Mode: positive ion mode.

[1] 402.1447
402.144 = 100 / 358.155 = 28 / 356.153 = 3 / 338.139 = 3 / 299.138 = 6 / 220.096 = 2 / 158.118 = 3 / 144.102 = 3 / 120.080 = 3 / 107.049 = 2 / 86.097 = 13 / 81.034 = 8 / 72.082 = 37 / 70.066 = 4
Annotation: Small ions: 107.049 C7H7O+, 86.097 C5H12N+, 81.034 C5H5O+, 72.082 C4H10N+, 70.066 C4H8N+. Often a marker: 86.097 (leucine or isoleucine immonium); isomers are possible. No formula scored well. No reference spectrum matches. RT = 9.7 min

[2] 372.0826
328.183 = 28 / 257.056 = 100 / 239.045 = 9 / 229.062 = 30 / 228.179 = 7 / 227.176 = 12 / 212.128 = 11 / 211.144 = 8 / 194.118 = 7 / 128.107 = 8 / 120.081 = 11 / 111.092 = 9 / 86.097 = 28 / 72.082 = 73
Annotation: Tentative formulas, best first: C15H16F2N3O4S+ (score 0.63, explains 70%); C17H14N3O7+ (score 0.36, explains 63%). The first would be C15H15F2N3O4S as [M+H]+. Under C15H16F2N3O4S+: main product ions: 194.118 C11H16NO2+, 128.107 C7H14NO+, 120.081 C8H10N+, 111.092 C6H11N2+, 86.097 C5H12N+, 72.082 C4H10N+. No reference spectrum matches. RT = 9.7 min

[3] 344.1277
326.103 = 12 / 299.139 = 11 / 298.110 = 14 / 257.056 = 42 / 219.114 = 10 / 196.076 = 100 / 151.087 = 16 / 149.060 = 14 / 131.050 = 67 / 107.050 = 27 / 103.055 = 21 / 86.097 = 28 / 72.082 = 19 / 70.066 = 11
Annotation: Reads as calcium adduct ion (CaC16H22N3O3+). Estimated probability 0.54. RT = 9.7 min

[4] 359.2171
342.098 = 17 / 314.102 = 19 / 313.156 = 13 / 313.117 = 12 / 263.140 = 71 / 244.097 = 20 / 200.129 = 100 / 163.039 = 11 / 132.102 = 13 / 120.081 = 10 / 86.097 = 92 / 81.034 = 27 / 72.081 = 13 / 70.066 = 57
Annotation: Ion formula probably C17H31N2O6+. The call may need more than this one scan. Estimated probability 0.53. RT = 9.7 min.
Assigned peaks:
- 263.140 C14H19N2O3+ loss of C3H12O3
- 200.129 C10H18NO3+
- 163.039 C9H7O3+
- 132.102 C6H14NO2+
- 120.081 C8H10N+
- 86.097 C5H12N+
- 81.034 C5H5O+
- 72.081 C4H10N+
- 70.066 C4H8N+

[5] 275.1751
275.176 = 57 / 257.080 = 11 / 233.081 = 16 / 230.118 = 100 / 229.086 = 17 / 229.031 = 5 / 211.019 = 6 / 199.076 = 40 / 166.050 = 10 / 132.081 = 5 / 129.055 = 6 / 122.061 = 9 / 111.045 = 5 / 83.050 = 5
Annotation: Ion formula probably C16H23N2O2+. Estimated probability 0.58. RT = 9.7 min.
Assigned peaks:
- 275.176 precursor
- 230.118 C14H16NO2+ loss of C2H7N
- 132.081 C9H10N+
- 122.061 C7H8NO+
- 111.045 C6H7O2+
- 83.050 C5H7O+

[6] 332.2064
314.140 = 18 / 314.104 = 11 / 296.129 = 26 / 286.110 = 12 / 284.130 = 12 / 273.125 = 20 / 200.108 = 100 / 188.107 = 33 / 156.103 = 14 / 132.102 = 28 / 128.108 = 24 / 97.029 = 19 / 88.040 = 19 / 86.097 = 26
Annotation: Ion formula probably C16H30NO6+. Estimated probability 0.72. RT = 9.7 min.
Assigned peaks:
- 200.108 C13H14NO+
- 156.103 C8H14NO2+
- 132.102 C6H14NO2+
- 128.108 C7H14NO+
- 97.029 C5H5O2+
- 88.040 C3H6NO2+
- 86.097 C5H12N+

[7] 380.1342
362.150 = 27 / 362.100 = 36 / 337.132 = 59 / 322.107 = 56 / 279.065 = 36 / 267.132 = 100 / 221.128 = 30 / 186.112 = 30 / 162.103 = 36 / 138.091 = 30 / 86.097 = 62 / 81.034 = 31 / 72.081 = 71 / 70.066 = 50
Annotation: Small ions: 86.097 C5H12N+, 81.034 C5H5O+, 72.081 C4H10N+, 70.066 C4H8N+. Often a marker: 86.097 (leucine or isoleucine immonium), 70.066 (proline immonium); isomers are possible. No formula scored well. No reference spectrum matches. RT = 9.7 min

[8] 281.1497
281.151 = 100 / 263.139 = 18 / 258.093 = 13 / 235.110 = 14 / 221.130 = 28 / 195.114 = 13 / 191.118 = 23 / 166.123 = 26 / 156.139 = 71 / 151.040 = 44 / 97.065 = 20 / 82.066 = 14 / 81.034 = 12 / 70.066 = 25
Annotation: Likely formula C14H20N2O4 ([M+H]+, ion C14H21N2O4+). Estimated probability 0.78. RT = 9.7 min.
Assigned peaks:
- 281.151 precursor
- 221.130 C12H17N2O2+ loss of C2H4O2
- 195.114 C10H15N2O2+ loss of C4H6O2
- 191.118 C11H15N2O+ loss of C3H6O3
- 166.123 C10H16NO+
- 156.139 C9H18NO+
- 151.040 C8H7O3+
- 97.065 C6H9O+
- 82.066 C5H8N+
- 81.034 C5H5O+
- 70.066 C4H8N+

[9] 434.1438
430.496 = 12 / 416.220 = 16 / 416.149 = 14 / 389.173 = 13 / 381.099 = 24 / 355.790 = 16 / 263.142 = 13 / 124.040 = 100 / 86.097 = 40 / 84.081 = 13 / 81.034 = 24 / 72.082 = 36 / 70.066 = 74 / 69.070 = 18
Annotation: Tentative formulas, best first: C21H24NO9+ (score 0.56, explains 53%). Under C21H24NO9+: fragment formulas: 381.099 C21H17O7+, 81.034 C5H5O+, 69.070 C5H9+. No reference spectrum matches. RT = 9.7 min

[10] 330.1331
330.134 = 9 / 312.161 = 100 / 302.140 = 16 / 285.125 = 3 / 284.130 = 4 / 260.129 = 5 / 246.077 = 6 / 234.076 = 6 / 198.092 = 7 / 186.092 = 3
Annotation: Ion formula C18H20NO5+; adduct and structure open. A better scan would help confirm this. Much of the strong signal is not assigned to this ion. RT = 9.7 min

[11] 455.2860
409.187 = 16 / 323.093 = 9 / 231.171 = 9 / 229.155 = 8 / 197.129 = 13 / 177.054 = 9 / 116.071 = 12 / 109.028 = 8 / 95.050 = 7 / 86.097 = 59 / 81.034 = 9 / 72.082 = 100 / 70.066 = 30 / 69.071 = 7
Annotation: Small ions: 116.071 C5H10NO2+, 109.028 C6H5O2+, 95.050 C6H7O+, 86.097 C5H12N+, 81.034 C5H5O+, 72.082 C4H10N+, 70.066 C4H8N+. Often a marker: 86.097 (leucine or isoleucine immonium), 70.066 (proline immonium); isomers are possible. Tentative formulas, best first: C22H39N4O6+ (score 0.31, explains 73%). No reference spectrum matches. RT = 9.7 min

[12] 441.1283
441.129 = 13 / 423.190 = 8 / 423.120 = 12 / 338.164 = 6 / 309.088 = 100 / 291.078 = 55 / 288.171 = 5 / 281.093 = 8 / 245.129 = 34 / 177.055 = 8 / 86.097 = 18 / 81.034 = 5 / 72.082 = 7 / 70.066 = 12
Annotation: Likely formula C22H20N2O8 ([M+H]+, ion C22H21N2O8+). Estimated probability 0.73. RT = 9.7 min.
Assigned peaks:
- 441.129 precursor
- 423.120 C22H19N2O7+ loss of H2O
- 309.088 C17H13N2O4+
- 291.078 C17H11N2O3+
- 281.093 C16H13N2O3+
- 245.129 C14H17N2O2+
- 177.055 C10H9O3+
- 86.097 C5H12N+
- 81.034 C5H5O+
- 72.082 C4H10N+
- 70.066 C4H8N+

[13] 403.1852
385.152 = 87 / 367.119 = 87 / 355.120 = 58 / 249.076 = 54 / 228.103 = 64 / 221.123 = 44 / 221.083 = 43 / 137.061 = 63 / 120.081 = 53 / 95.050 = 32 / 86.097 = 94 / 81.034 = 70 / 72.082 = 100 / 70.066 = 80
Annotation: Small ions: 137.061 C8H9O2+, 120.081 C8H10N+, 86.097 C5H12N+, 81.034 C5H5O+, 72.082 C4H10N+, 70.066 C4H8N+. Often a marker: 120.081 (phenylalanine immonium), 86.097 (leucine or isoleucine immonium), 70.066 (proline immonium); isomers are possible. No formula scored well. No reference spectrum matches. RT = 9.7 min

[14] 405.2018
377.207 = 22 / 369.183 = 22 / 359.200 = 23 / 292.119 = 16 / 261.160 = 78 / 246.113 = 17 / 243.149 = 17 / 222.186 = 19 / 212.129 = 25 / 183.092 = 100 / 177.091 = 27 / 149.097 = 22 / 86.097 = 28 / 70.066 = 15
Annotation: Precursor loses 2 H2O to 369.183, C6H10O5 to 243.149. Tentative formulas, best first: C21H29N2O6+ (score 0.88, explains 73%). The first would be C21H28N2O6 as [M+H]+. Under C21H29N2O6+: fragments: 369.183 C21H25N2O4+, 292.119 C15H18NO5+, 261.160 C15H21N2O2+, 246.113 C14H16NO3+, 243.149 C15H19N2O+, 222.186 C14H24NO+, 212.129 C11H18NO3+, 183.092 C12H11N2+, 177.091 C11H13O2+, 149.097 C10H13O+, 86.097 C5H12N+, 70.066 C4H8N+. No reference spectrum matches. RT = 9.7 min

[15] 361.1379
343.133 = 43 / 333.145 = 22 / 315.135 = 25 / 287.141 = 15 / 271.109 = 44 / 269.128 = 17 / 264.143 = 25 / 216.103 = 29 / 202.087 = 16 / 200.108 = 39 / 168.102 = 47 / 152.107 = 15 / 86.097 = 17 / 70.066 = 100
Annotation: Ion formula probably C18H21N2O6+. Estimated probability 0.68. RT = 9.7 min.
Assigned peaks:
- 333.145 C17H21N2O5+ loss of CO
- 315.135 C17H19N2O4+ loss of CH2O2
- 287.141 C16H19N2O3+ loss of C2H2O3
- 271.109 C15H15N2O3+ loss of C3H6O3
- 216.103 C13H14NO2+
- 202.087 C12H12NO2+
- 200.108 C13H14NO+
- 168.102 C9H14NO2+
- 152.107 C9H14NO+
- 86.097 C5H12N+
- 70.066 C4H8N+

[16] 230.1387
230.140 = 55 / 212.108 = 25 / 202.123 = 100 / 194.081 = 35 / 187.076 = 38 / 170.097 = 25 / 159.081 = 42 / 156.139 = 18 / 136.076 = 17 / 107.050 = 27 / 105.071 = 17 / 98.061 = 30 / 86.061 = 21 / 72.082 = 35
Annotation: Likely formula C11H19NO4 ([M+H]+, ion C11H20NO4+). RT = 9.7 min

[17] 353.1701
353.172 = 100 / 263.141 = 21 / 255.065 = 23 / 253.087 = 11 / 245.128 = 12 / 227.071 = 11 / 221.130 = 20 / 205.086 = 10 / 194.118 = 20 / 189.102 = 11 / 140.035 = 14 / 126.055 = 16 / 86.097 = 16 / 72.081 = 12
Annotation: Ion formula probably C17H25N2O6+. Estimated probability 0.56. RT = 9.7 min.
Assigned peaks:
- 353.172 precursor
- 263.141 C14H19N2O3+ loss of C3H6O3
- 253.087 C16H13O3+
- 227.071 C14H11O3+
- 221.130 C12H17N2O2+
- 205.086 C12H13O3+
- 194.118 C11H16NO2+
- 189.102 C11H13N2O+
- 140.035 C6H6NO3+
- 126.055 C6H8NO2+
- 86.097 C5H12N+
- 72.081 C4H10N+

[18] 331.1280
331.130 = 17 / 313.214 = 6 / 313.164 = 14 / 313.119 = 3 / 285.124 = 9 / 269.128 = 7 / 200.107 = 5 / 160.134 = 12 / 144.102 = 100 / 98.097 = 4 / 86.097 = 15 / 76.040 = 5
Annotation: Tentative formulas, best first: C17H19N2O5+ (score 0.69, explains 71%). The first would be C17H18N2O5 as [M+H]+. Under C17H19N2O5+: peaks explained: 285.124 C16H17N2O3+, 200.107 C13H14NO+, 144.102 C7H14NO2+, 86.097 C5H12N+, 76.040 C2H6NO2+. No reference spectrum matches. RT = 9.7 min

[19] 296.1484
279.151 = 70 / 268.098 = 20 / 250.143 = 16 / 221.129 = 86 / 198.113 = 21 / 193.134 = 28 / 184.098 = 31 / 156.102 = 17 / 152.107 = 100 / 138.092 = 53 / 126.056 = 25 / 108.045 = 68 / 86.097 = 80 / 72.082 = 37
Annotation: Ion formula probably C15H22NO5+. A better scan would help confirm this. Estimated probability 0.84. RT = 9.7 min.
Assigned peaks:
- 198.113 C10H16NO3+ loss of C5H6O2
- 184.098 C9H14NO3+
- 156.102 C8H14NO2+
- 152.107 C9H14NO+
- 138.092 C8H12NO+
- 126.056 C6H8NO2+
- 108.045 C6H6NO+
- 86.097 C5H12N+
- 72.082 C4H10N+

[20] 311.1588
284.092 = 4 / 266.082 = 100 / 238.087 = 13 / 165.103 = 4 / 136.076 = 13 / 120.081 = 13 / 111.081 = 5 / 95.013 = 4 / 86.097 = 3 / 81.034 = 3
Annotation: Ion formula probably C15H23N2O5+. Another ion of the same compound would help confirm this. Much of the strong signal is not assigned to this ion. RT = 9.8 min

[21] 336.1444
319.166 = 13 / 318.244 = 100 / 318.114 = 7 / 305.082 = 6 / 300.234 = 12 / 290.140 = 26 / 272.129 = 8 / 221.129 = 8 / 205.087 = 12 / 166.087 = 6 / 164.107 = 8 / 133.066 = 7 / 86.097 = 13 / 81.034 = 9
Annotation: Likely formula C17H21NO6 ([M+H]+, ion C17H22NO6+). Much of the strong signal is not assigned to this ion. RT = 9.8 min

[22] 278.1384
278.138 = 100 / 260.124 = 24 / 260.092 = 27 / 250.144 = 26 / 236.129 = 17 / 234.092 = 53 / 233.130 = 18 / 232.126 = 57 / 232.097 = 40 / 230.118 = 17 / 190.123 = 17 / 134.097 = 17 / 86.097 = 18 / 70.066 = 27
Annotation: Likely formula C15H19NO4 ([M+H]+, ion C15H20NO4+). Estimated probability 0.79. RT = 9.8 min.
Assigned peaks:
- 278.138 precursor
- 250.144 C14H20NO3+ loss of CO
- 236.129 C13H18NO3+ loss of C2H2O
- 232.097 C13H14NO3+ loss of C2H6O
- 230.118 C14H16NO2+ loss of CH4O2
- 190.123 C12H16NO+ loss of C3H4O3
- 134.097 C9H12N+
- 86.097 C5H12N+
- 70.066 C4H8N+

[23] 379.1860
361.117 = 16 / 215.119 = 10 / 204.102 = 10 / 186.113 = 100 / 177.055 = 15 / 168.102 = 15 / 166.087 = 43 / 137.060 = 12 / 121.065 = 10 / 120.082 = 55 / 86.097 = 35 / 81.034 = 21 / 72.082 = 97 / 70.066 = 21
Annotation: Likely formula C19H26N2O6 ([M+H]+, ion C19H27N2O6+). Likely class: Carboxylic acids and derivatives. Estimated probability 0.85. RT = 9.8 min.
Assigned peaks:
- 215.119 C13H15N2O+
- 204.102 C12H14NO2+
- 186.113 C9H16NO3+
- 177.055 C10H9O3+
- 168.102 C9H14NO2+
- 166.087 C9H12NO2+
- 137.060 C8H9O2+
- 121.065 C8H9O+
- 120.082 C8H10N+
- 86.097 C5H12N+
- 81.034 C5H5O+
- 72.082 C4H10N+
- 70.066 C4H8N+

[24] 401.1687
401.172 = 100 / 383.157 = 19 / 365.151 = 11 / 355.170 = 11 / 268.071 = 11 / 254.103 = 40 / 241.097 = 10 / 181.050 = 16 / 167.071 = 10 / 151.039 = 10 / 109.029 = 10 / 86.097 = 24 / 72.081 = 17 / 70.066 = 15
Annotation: Likely formula C19H26N2O6 ([M+Na]+, ion C19H26N2NaO6+). Likely class: Carboxylic acids and derivatives. Another ion of the same compound would help confirm this. Estimated probability 0.79. RT = 9.8 min.
Assigned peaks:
- 401.172 precursor
- 268.071 C14H13NaO4+•
- 254.103 C12H16NO5+
- 241.097 C14H13N2O2+
- 181.050 C9H9O4+
- 167.071 C9H11O3+
- 151.039 C8H7O3+
- 109.029 C6H5O2+
- 86.097 C5H12N+
- 72.081 C4H10N+
- 70.066 C4H8N+

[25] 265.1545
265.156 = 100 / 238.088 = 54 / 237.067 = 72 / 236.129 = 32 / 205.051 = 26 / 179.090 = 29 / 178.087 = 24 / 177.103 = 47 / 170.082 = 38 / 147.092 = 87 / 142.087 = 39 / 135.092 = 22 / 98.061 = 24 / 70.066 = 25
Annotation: Ion formula probably C14H21N2O3+. Estimated probability 0.57. RT = 9.8 min.
Assigned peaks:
- 265.156 precursor
- 236.129 C13H18NO3+ loss of CH3N
- 178.087 C10H12NO2+ loss of C4H9NO
- 177.103 C10H13N2O+ loss of C4H8O2
- 170.082 C8H12NO3+ loss of C6H9N
- 147.092 C9H11N2+
- 142.087 C7H12NO2+
- 135.092 C8H11N2+
- 98.061 C5H8NO+
- 70.066 C4H8N+

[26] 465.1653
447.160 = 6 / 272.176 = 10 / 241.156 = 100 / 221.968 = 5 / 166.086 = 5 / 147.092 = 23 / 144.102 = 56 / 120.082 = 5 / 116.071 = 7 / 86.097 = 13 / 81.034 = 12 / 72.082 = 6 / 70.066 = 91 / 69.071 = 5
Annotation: Small ions: 147.092 C9H11N2+, 144.102 C7H14NO2+, 116.071 C5H10NO2+, 86.097 C5H12N+, 81.034 C5H5O+, 72.082 C4H10N+, 70.066 C4H8N+, 69.071 C5H9+. Often a marker: 70.066 (proline immonium); isomers are possible. No formula scored well. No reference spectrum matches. RT = 9.8 min

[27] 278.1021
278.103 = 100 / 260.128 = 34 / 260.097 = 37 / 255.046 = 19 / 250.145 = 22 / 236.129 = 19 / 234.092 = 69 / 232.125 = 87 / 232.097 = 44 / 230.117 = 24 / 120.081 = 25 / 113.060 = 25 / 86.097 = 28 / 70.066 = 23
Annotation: Ion formula probably C14H16NO5+. RT = 9.8 min

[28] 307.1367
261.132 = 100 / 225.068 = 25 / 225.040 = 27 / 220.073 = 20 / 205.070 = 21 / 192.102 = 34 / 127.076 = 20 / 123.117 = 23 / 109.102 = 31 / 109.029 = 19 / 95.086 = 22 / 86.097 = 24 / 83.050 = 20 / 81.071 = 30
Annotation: Precursor loses CH2O2 to 261.132. Small ions: 127.076 C7H11O2+, 123.117 C9H15+, 109.102 C8H13+, 109.029 C6H5O2+, 95.086 C7H11+, 86.097 C5H12N+, 83.050 C5H7O+, 81.071 C6H9+. Often a marker: 86.097 (leucine or isoleucine immonium); isomers are possible. No formula scored well. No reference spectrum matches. RT = 9.8 min

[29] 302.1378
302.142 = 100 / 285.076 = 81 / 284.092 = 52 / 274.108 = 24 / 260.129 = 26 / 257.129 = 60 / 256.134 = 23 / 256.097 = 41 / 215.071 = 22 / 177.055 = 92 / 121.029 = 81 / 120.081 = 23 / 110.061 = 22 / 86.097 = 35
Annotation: Ion formula probably C17H20NO4+. Estimated probability 0.54. RT = 9.8 min.
Assigned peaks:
- 302.142 precursor
- 274.108 C15H16NO4+ loss of C2H4
- 260.129 C15H18NO3+ loss of C2H2O
- 256.134 C16H18NO2+ loss of CH2O2
- 215.071 C13H11O3+ loss of C4H9NO
- 177.055 C10H9O3+
- 121.029 C7H5O2+
- 120.081 C8H10N+
- 110.061 C6H8NO+
- 86.097 C5H12N+

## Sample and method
Source given for the study: cereal vinegar sediment (food)
MS platform: Q Exactive HF-X
Method: positive mode, HSS T3, Q Exactive HF-X
Extract: 80% methanol
Material: cereal vinegar sediment
Data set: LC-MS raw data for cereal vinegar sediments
Keywords: cereal vinegar sediment, LC-MS
